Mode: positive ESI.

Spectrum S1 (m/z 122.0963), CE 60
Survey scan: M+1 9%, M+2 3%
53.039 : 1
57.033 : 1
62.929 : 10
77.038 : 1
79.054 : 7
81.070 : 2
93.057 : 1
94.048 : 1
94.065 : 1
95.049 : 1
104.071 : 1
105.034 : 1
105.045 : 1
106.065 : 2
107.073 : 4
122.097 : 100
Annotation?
C8H12N+; most likely C8H11N as [M+H]+. No structure assigned. Likely class: Pyridines and derivatives. RT = 0.6 min.
Candidates for C8H11N [M+H]+, with the chance of each: 2,4,6-Trimethylpyridine, Cc1cc(C)nc(C)c1, p=0.43; 2,3,6-trimethylpyridine, Cc1ccc(C)c(C)n1, p=0.04; something else, p=0.53

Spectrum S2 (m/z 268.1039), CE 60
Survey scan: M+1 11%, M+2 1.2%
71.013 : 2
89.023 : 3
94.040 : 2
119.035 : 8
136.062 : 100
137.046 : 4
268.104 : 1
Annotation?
Peaks explained: 136.062 C5H6N5+, 119.035 C5H3N4+. [M+H]+ of C10H13N5O4, probably Adenosine, Nc1ncnc2c1ncn2C1OC(CO)C(O)C1O. RT = 0.7 min.
Candidates for C10H13N5O4 [M+H]+, with the chance of each: Adenosine, Nc1ncnc2c1ncn2C1OC(CO)C(O)C1O, p=0.84; something else, p=0.16

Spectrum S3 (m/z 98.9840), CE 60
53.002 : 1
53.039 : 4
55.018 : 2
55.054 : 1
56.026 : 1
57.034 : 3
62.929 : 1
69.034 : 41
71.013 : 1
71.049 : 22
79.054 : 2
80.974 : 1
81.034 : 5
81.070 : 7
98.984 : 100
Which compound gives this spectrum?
No annotation. The spectrum may be mixed. RT = 0.7 min

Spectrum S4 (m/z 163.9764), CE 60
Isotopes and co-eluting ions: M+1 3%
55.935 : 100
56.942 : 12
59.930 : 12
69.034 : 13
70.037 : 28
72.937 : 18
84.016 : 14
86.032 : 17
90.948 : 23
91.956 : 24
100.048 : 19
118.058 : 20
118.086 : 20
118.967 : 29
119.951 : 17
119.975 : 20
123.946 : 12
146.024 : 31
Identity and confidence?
Reads as iron adduct ion (FeC3H8O4+). RT = 0.7 min

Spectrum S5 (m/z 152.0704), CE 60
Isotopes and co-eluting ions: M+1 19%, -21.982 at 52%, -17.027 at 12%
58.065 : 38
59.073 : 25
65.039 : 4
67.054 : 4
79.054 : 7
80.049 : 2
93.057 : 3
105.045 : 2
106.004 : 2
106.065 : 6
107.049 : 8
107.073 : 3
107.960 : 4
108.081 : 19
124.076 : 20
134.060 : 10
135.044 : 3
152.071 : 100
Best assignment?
Peaks explained: 134.060 C8H8NO+, 124.076 C7H10NO+, 108.081 C7H10N+, 107.049 C7H7O+. Ion formula C8H10NO2+; adduct and structure open. RT = 0.7 min

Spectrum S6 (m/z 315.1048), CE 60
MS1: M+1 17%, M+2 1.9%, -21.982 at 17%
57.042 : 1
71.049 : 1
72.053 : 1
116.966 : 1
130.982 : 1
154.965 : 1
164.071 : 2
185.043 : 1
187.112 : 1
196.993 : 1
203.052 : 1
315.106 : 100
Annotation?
Ion formula probably C12H20NaO8+. This scan alone may not settle the call. RT = 0.7 min

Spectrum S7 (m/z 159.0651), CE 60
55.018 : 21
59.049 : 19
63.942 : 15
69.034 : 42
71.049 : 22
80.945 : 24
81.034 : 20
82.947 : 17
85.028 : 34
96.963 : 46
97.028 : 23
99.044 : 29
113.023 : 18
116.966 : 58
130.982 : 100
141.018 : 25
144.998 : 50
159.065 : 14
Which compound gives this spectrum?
Ion formula probably C7H11O4+. Possibly formed in the source. Much of the strong signal is not assigned to this ion. The spectrum may be mixed. RT = 0.7 min

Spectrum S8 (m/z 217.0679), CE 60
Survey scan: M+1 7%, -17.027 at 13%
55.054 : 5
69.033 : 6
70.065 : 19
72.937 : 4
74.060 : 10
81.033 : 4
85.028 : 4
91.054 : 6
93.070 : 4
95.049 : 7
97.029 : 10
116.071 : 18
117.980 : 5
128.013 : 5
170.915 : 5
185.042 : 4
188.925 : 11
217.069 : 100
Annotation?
Neutral losses: CH4O to 185.042. Low-mass fragments fit 91.054 C7H7+, 74.060 C3H8NO+, 70.065 C4H8N+. RT = 0.7 min

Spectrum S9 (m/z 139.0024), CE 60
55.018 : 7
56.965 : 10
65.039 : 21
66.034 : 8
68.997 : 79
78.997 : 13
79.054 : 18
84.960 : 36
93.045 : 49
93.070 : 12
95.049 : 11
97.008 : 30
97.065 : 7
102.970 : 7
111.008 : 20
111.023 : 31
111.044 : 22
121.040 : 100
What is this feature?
Fragment formulas: 111.008 C5H3O3+, 68.997 C3HO2+. Ion formula probably C6H3O4+. Much of the strong signal is not assigned to this ion. The spectrum may be mixed. RT = 0.8 min

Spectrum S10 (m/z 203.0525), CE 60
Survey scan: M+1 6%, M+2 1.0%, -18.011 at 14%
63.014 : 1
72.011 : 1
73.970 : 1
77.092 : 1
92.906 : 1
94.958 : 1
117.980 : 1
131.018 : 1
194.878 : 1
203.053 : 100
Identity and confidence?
Ion formula C6H12NaO6+; adduct and structure open. This scan alone may not settle the call. RT = 0.8 min

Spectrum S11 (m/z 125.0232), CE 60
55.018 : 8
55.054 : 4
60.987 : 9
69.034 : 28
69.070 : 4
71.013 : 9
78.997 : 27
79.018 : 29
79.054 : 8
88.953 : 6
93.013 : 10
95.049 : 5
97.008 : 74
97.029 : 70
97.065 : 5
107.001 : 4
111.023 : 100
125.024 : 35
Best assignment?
Fragment formulas: 97.029 C5H5O2+, 79.018 C5H3O+, 71.013 C3H3O2+, 69.034 C4H5O+. Ion formula probably C6H5O3+. Much of the strong signal is not assigned to this ion. The spectrum may be mixed. RT = 0.8 min

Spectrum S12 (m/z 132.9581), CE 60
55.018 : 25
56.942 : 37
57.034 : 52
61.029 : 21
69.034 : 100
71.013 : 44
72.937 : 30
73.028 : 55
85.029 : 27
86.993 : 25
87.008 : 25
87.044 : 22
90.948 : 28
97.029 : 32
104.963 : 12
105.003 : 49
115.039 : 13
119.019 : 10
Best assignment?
Reads as iron adduct ion (FeC2H5O3+). The spectrum may be mixed. RT = 0.8 min

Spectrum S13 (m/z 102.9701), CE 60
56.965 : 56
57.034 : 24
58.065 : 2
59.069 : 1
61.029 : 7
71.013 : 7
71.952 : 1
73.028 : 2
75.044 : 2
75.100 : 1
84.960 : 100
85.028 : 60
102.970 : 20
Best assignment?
Neutral losses: H2O to 84.960, CH2O2 to 56.965. The spectrum may be mixed. RT = 0.8 min

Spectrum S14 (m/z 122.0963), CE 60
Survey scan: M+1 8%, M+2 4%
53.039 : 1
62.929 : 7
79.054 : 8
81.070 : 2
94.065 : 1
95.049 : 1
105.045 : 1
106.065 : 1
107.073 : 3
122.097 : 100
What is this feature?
C8H12N+; most likely C8H11N as [M+H]+. No structure assigned. RT = 0.8 min.
Candidates for C8H11N [M+H]+, with the chance of each: 2,4,6-Trimethylpyridine, Cc1cc(C)nc(C)c1, p=0.43; 2,3,6-trimethylpyridine, Cc1ccc(C)c(C)n1, p=0.04; something else, p=0.53

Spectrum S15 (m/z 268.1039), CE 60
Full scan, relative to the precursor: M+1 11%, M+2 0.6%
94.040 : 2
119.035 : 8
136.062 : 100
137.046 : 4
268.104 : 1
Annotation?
[M+H]+ of C10H13N5O4, probably Adenosine, Nc1ncnc2c1ncn2C1OC(CO)C(O)C1O. RT = 0.8 min.
Candidates for C10H13N5O4 [M+H]+, with the chance of each: Adenosine, Nc1ncnc2c1ncn2C1OC(CO)C(O)C1O, p=0.84; something else, p=0.16

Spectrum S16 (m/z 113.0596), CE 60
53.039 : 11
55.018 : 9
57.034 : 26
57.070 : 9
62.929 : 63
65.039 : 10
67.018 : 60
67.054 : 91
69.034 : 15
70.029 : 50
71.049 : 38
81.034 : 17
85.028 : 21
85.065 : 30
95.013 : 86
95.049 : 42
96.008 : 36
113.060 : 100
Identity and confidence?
C6H9O2+; most likely C6H8O2 as [M+H]+. No structure assigned. The spectrum may be mixed. RT = 0.8 min

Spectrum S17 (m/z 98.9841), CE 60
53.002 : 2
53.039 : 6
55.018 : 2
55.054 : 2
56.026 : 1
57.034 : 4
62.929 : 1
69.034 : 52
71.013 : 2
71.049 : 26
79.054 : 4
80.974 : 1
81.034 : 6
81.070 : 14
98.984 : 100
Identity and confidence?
Not annotated. The spectrum may be mixed. RT = 0.8 min

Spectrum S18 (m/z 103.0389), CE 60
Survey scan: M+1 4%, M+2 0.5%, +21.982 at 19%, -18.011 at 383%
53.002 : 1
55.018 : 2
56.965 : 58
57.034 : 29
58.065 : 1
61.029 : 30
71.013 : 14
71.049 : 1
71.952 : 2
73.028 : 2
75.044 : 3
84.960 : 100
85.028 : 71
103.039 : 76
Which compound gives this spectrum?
C4H7O3+; most likely C4H6O3 as [M+H]+. No structure assigned. RT = 0.8 min

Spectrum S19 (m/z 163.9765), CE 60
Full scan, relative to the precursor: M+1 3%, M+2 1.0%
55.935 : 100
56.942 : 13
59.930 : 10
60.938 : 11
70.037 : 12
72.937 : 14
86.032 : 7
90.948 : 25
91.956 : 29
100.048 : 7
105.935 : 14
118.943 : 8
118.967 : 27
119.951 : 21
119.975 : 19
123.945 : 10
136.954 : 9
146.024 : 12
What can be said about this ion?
Likely inorganic or metal-containing ion. RT = 0.8 min

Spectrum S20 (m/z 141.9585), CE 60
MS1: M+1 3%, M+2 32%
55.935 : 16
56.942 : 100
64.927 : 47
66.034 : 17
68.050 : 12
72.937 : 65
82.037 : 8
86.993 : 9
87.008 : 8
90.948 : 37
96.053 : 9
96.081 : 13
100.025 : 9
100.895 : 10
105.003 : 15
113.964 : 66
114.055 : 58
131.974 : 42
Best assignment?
Likely inorganic or metal-containing ion. RT = 0.8 min

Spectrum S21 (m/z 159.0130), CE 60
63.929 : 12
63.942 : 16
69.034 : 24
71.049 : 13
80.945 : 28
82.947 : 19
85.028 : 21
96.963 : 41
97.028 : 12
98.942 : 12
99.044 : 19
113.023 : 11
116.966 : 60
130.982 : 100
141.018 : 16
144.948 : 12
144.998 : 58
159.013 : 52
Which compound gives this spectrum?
Likely inorganic or metal-containing ion. The spectrum may be mixed. RT = 0.8 min

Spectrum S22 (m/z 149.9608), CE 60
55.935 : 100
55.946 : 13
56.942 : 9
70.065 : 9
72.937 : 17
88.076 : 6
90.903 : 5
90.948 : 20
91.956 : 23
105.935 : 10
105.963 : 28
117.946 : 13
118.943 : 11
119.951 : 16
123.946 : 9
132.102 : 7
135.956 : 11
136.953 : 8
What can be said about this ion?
Likely inorganic or metal-containing ion. The spectrum may be mixed. RT = 0.8 min

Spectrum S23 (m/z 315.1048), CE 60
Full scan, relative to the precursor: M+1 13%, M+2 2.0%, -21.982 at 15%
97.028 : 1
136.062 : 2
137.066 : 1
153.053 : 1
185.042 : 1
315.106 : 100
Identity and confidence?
Ion formula probably C12H20NaO8+. This scan alone may not settle the call. RT = 0.9 min.
Candidates for C12H20O8 [M+Na]+, with the chance of each: CC(=CCCOC1OC(CO)C(O)C(O)C1O)C(=O)O, p=0.07; CC(OC1OC(CO)C(O)C(O)C1O)C1CCC(=O)O1, p=0.03; something else, p=0.90

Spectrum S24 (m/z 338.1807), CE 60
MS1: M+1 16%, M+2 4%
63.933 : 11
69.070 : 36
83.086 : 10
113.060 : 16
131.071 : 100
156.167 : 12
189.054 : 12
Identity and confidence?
Peaks explained: 131.071 C6H11O3+, 113.060 C6H9O2+, 69.070 C5H9+. C14H28NO8+; most likely C14H24O8 as [M+NH4]+. No structure assigned. RT = 0.9 min

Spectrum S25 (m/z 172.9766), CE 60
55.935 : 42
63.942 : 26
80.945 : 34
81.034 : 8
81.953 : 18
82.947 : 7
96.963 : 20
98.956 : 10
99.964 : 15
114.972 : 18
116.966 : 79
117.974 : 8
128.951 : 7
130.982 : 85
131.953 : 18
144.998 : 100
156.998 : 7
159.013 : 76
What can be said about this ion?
Likely inorganic or metal-containing ion. The spectrum may be mixed. RT = 0.9 min

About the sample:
Species: Cormus domestica
Instrument: Thermo Q Exactive Orbitrap
Preparation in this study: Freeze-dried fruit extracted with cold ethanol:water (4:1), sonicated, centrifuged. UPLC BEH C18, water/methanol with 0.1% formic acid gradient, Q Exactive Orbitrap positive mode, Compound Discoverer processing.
Time: T3 (ripening stage 3)
Material: fruit
Method: positive mode, data-dependent top5 MS2
Extract: ethanol:water 4:1
Run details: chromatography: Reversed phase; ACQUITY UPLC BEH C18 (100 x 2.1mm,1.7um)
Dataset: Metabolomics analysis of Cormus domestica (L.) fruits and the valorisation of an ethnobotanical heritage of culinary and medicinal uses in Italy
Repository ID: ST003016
